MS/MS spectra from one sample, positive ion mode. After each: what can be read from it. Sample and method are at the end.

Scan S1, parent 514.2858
abundant (> 30 %): 514.2861 [C23H40N5O8+ (precursor)]. less abundant (5–30 %): 415.2219 [C21H29N5O4+•] / 284.1228 [C12H18N3O5+] / 215.1379 [C10H19N2O3+] / 187.1091 / 155.0824 / 243.1332 [C11H19N2O4+] / 416.2195 [C22H30N3O5+ (CH10N2O3 lost)] / 127.0868 [C6H11N2O+] / 141.0659 [C6H9N2O2+] / 136.0744 [C6H8N4+•] / 197.1272 / 383.1877 / 129.1002 / 187.0696 [C5H9N5O3+•]. low abundance (≤ 5 %): 229.1515 / 285.1258 / 512.2360 / 86.0976 / 116.0705 [C5H10NO2+] / 118.0858 [C5H12NO2+] / 272.1525 [C16H20N2O2+•] / 397.2057 [C18H29N4O6+ (C5H11NO2 lost)] / 188.1104 / 512.2668 / 257.1357 [C11H19N3O4+•] / 102.0570 / 486.2476 / 261.1420 / 203.0533 [C6H9N3O5+•] / 313.1212 / 300.1530 / 302.1327 / 148.0693 / 132.1020 [C6H14NO2+] / 511.2456.
Result: Likely formula C23H39N5O8 ([M+H]+, ion C23H40N5O8+). This scan alone may not settle the call. Confidence 0.90. It comes off at 136 s.

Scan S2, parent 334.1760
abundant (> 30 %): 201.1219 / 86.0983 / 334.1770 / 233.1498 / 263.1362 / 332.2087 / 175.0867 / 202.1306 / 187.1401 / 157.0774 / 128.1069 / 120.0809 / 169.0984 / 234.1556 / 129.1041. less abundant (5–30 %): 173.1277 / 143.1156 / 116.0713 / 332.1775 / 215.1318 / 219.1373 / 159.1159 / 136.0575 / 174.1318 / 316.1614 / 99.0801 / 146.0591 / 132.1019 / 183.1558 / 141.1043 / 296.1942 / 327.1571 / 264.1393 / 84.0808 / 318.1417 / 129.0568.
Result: Composition C17H24N3O4+; not identified further. This scan alone may not settle the call. It comes off at 136 s.

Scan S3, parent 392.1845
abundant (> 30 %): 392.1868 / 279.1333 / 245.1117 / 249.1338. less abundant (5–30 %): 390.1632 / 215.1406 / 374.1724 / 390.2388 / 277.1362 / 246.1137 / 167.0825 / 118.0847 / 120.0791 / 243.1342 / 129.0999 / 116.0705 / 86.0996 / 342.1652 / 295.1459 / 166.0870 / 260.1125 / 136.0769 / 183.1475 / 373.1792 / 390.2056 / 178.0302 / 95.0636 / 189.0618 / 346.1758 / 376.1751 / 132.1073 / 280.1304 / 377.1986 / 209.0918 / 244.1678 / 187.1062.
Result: Candidate ion formulas, none certain: C16H30N3O6S+ (score 0.10, explains 60%). Fragments with one fitting formula: 116.0705 C5H10NO2+. It comes off at 134 s.

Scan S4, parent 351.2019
abundant (> 30 %): 123.0556 [C6H7N2O+] / 236.1384 [C12H18N3O2+ (C5H9NO2 lost)] / 351.2008 [C17H27N4O4+ (precursor)]. less abundant (5–30 %): 208.1432 [C11H18N3O+ (C6H9NO3 lost)] / 237.1410 / 86.0983 / 124.0581. low abundance (≤ 5 %): 120.0797 [C8H10N+] / 116.0693 / 341.1446.
Result: Ion formula probably C17H27N4O4+. Confidence 0.54. It comes off at 140 s.

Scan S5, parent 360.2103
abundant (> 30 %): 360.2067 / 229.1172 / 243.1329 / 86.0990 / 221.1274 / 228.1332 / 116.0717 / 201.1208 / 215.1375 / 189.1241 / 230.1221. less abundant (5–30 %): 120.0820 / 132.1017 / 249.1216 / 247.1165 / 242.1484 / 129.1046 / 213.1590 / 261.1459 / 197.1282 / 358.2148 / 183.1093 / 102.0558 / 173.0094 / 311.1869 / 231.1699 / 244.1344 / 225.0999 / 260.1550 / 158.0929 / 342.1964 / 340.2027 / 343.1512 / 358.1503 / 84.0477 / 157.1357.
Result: Fragments with one fitting formula: 132.1017 C6H14NO2+. It comes off at 136 s.

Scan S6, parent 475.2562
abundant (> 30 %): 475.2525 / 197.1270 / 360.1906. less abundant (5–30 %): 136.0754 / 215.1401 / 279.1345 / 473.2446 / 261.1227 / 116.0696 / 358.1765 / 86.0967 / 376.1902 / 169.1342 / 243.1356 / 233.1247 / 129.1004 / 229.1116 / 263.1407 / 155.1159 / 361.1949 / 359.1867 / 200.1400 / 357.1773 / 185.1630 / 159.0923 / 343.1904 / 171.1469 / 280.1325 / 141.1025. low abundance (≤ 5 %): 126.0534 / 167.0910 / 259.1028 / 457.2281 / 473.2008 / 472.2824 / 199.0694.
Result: Fragments with one fitting formula: 141.1025 C7H13N2O+, 136.0754 C8H10NO+, 86.0967 C5H12N+. Possible markers: 136.0754 (tyrosine immonium), 86.0967 (leucine or isoleucine immonium). It comes off at 140 s.

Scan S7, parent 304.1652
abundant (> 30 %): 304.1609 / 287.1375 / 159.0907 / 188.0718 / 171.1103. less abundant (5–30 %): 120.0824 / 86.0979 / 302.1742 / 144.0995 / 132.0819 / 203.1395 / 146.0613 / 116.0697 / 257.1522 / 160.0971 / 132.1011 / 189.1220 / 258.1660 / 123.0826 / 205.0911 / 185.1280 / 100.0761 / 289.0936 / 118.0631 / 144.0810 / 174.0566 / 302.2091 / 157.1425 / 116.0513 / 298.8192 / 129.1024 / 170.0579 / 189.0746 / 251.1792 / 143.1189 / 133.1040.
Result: Fragments with one fitting formula: 159.0907 C10H11N2+, 144.0810 C10H10N+, 129.1024 C6H13N2O+, 100.0761 C5H10NO+. Possible markers: 159.0907 (tryptophan immonium). It comes off at 136 s.

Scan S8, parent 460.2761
abundant (> 30 %): 460.2749 [C20H38N5O7+ (precursor)] / 173.1268 / 260.1616 / 86.0980 / 147.0761 [C5H11N2O3+] / 263.1370. less abundant (5–30 %): 314.2051 / 201.1261 / 243.1335 [C11H19N2O4+] / 130.0460 / 217.1184 [C9H17N2O4+] / 457.2581 / 458.2572 / 136.0787 / 458.1973 / 265.1569 [C17H19N3+•] / 84.0444 [C4H6NO+] / 316.1848 [C14H26N3O5+ (C6H12N2O2 lost)] / 441.2169 / 116.0685 / 143.1174 [C7H15N2O+] / 258.0985 / 457.7537 / 229.1178 [C10H17N2O4+] / 358.1988 / 193.0571 [C4H9N4O5+] / 157.1042 / 202.1246 / 110.0712 [C5H8N3+] / 129.1019 [C6H13N2O+] / 457.1589 / 231.0980 [C9H15N2O5+] / 299.1523 [C18H21NO3+•] / 306.1355 / 200.0978 / 245.0955.
Result: Likely formula C20H37N5O7 ([M+H]+, ion C20H38N5O7+). This scan alone may not settle the call. Confidence 0.92. It comes off at 141 s.

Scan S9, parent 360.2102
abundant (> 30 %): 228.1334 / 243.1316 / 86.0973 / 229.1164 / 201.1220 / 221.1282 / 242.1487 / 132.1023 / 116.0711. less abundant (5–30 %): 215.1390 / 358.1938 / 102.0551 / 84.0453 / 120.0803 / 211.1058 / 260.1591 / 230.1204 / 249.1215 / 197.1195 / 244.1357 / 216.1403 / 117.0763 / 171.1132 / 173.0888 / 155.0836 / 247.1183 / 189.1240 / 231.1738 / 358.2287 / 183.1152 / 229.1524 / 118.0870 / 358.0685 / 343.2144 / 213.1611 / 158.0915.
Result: Fragments with one fitting formula: 158.0915 C6H12N3O2+, 132.1023 C6H14NO2+, 120.0803 C8H10N+, 116.0711 C5H10NO2+, 102.0551 C4H8NO2+. Possible markers: 120.0803 (phenylalanine immonium). It comes off at 135 s.

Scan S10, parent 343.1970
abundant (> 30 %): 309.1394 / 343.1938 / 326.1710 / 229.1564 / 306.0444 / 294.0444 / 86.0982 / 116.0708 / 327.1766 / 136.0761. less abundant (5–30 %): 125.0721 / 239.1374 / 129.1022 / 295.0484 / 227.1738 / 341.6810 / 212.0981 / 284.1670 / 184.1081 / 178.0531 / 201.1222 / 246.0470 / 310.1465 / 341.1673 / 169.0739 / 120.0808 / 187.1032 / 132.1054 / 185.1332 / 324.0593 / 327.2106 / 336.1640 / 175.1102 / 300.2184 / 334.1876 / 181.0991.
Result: Mass differences fit NH3 to 326.1710. Fragments with one fitting formula: 136.0761 C8H10NO+, 129.1022 C6H13N2O+, 120.0808 C8H10N+, 116.0708 C5H10NO2+. Possible markers: 136.0761 (tyrosine immonium). It comes off at 136 s.

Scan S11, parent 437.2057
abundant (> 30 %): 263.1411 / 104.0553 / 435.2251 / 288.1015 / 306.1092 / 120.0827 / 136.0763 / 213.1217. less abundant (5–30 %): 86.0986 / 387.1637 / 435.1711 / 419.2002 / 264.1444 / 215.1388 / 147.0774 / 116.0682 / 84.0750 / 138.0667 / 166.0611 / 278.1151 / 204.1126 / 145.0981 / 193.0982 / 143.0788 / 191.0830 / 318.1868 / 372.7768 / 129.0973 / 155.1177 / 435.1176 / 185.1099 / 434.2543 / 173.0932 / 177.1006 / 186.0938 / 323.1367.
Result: Fragments with one fitting formula: 155.1177 C8H15N2O+, 136.0763 C8H10NO+. Possible markers: 136.0763 (tyrosine immonium). It comes off at 134 s.

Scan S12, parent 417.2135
abundant (> 30 %): 417.2142 [C21H29N4O5+ (precursor)] / 270.1436 [C12H20N3O4+ (C9H9NO lost)] / 173.0924 [C7H13N2O3+] / 120.0826. less abundant (5–30 %): 217.1345 / 245.1257 / 155.0826 / 86.0980 / 116.0713 [C5H10NO2+] / 187.1114 [C13H15O+] / 302.1492 [C16H20N3O3+ (C5H9NO2 lost)] / 84.0830 / 415.2268 / 271.1482 / 127.0834 / 136.0761 [C8H10NO+] / 229.1307 / 247.1184 [C12H15N4O2+ (C9H14O3 lost)] / 414.6865 / 129.1015 [C6H13N2O+] / 130.0867 [C6H12NO2+] / 415.2599 / 127.0438 / 415.1977 / 213.1594 [C11H21N2O2+] / 215.1309 / 219.0883. low abundance (≤ 5 %): 119.0467 / 144.1209 / 172.1127 [C12H14N+] / 213.0806 / 247.1434 [C14H19N2O2+ (C7H10N2O3 lost)] / 240.1014 [C15H14NO2+ (C6H15N3O3 lost)] / 104.0529 / 114.0549 [C5H8NO2+] / 156.0819.
Result: Ion formula probably C21H29N4O5+. This scan alone may not settle the call. Confidence 0.76. It comes off at 140 s.
Candidates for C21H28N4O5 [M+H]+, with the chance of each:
  NC(Cc1ccccc1)C(=O)N1CCCC1C(=O)NCC(=O)N1CCCC1C(=O)O 16%
  O=C(O)CNC(=O)C1CCCN1C(=O)C(Cc1ccccc1)NC(=O)C1CCCN1 7%
  none of these 77%

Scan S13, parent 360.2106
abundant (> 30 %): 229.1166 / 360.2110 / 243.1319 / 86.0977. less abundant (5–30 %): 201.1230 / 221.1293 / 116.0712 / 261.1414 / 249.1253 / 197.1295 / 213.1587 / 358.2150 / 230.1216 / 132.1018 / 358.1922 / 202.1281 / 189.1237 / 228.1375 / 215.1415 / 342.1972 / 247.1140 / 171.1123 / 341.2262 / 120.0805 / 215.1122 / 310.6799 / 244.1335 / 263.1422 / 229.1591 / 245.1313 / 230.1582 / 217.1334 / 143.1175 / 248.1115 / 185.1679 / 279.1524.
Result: Composition C16H30N3O6+; not identified further. This scan alone may not settle the call. It comes off at 137 s.

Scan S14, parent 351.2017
abundant (> 30 %): 123.0554 [C6H7N2O+] / 236.1376 / 351.2022 [C17H27N4O4+ (precursor)]. less abundant (5–30 %): 208.1434 [C11H18N3O+ (C6H9NO3 lost)] / 237.1392 / 86.0979 / 116.0713 [C5H10NO2+] / 193.0950 / 229.1549 [C11H21N2O3+ (C6H6N2O lost)]. low abundance (≤ 5 %): 124.0573.
Result: Likely formula C17H26N4O4 ([M+H]+, ion C17H27N4O4+). This scan alone may not settle the call. Confidence 0.74. It comes off at 139 s.

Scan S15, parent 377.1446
abundant (> 30 %): 377.1437 [C17H21N4O6+ (precursor)] / 243.0865. less abundant (5–30 %): 172.0864 [C10H10N3+] / 198.0662 [C11H8N3O+ (C6H13NO5 lost)] / 244.0888 / 216.0751 / 359.1320. low abundance (≤ 5 %): 375.1693 / 200.0827 / 197.0970.
Result: Tentatively Riboflavin, Cc1cc2nc3c(=O)[nH]c(=O)nc-3n(CC(O)C(O)C(O)CO)c2cc1C (C17H20N4O6, [M+H]+). Likely class: Pteridines and derivatives. This scan alone may not settle the call. Confidence 0.56. It comes off at 138 s.
Candidates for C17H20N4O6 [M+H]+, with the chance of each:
  Riboflavin, Cc1cc2nc3c(=O)[nH]c(=O)nc-3n(CC(O)C(O)C(O)CO)c2cc1C 56%
  Cc1cc2nc(-c3nnco3)c(=O)n(CC(O)C(O)C(O)CO)c2cc1C 8%
  Cc1cc2nc3[nH]c(=O)n(CC(O)C(O)C(O)CO)c(=O)c3nc2cc1C 7%
  Cc1cccc2c1nc1c(=O)n(C)c(=O)nc-1n2CC(O)C(O)C(O)CO 5%
  Cc1cc2nc3c(=O)[nH]c(=O)[nH]c3nc2cc1CCC(O)C(O)C(O)CO 4%
  none of these 20%

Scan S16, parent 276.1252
abundant (> 30 %): 276.1249 [C12H22NO4S+ (precursor)] / 259.0987 [C12H19O4S+ (NH3 lost)] / 163.0737 / 135.0806 [C9H11O+ (C3H11NO3S lost)]. less abundant (5–30 %): 181.0850 [C10H13O3+ (C2H9NOS lost)] / 199.0968 [C10H15O4+ (C2H7NS lost)] / 153.0920 / 93.0702 [C7H9+ (C5H13NO4S lost)] / 86.0978 / 182.0883 / 116.0696 / 260.1015 / 164.0790 / 121.0625 / 257.1310. low abundance (≤ 5 %): 136.0822 / 117.0693 [C9H9+ (C3H13NO4S lost)].
Result: Composition C12H22NO4S+; not identified further. This scan alone may not settle the call. Confidence 0.92. It comes off at 138 s.

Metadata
Organism: Mus musculus
Acquired on: maXis
Study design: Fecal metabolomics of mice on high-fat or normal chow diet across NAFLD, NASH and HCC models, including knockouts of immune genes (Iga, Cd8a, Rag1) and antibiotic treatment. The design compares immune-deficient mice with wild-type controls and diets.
This injection: strain: FVB; health: NASH driven HCC, TGFbRflox/flox; treatment: high-fat diet; antibiotics: none; material: feces; time: 5 months; extract: ethanol-water (9:1); method: reverse phase C18, ESI positive, maXis Impact HD
Project: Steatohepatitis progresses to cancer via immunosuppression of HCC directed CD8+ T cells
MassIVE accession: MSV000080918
